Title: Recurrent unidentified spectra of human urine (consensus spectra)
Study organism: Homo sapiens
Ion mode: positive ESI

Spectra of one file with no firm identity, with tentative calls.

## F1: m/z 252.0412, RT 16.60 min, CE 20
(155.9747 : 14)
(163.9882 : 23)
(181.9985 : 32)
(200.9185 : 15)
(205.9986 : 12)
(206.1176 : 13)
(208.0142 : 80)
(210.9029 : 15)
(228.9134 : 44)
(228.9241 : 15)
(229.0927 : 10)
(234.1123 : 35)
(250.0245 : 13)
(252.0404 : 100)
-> Mass differences fit C2H6O to 205.9986.

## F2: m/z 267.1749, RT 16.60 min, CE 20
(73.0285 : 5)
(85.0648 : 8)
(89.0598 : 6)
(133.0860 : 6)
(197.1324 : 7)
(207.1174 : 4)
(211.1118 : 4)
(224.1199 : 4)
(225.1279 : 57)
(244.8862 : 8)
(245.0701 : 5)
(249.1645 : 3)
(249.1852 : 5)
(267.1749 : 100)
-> Best ion formula, uncertain: C19H23O+. Confidence 0.71.
Peak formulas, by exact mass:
- 85.0648: C5H9O+
- 197.1324: C15H17+ loss of C4H6O
- 207.1174: C16H15+ loss of C3H8O
- 211.1118: C15H15O+ loss of C4H8
- 225.1279: C16H17O+ loss of C3H6
- 249.1645: C19H21+ loss of H2O
- 267.1749: C19H23O+ (precursor)

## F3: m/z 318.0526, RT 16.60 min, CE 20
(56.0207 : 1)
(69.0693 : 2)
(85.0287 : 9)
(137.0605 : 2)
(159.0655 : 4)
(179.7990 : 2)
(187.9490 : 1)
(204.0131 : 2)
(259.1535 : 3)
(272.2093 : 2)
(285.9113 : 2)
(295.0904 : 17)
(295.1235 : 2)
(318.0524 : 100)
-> Fragments with one fitting formula: 85.0287 C4H5O2+.
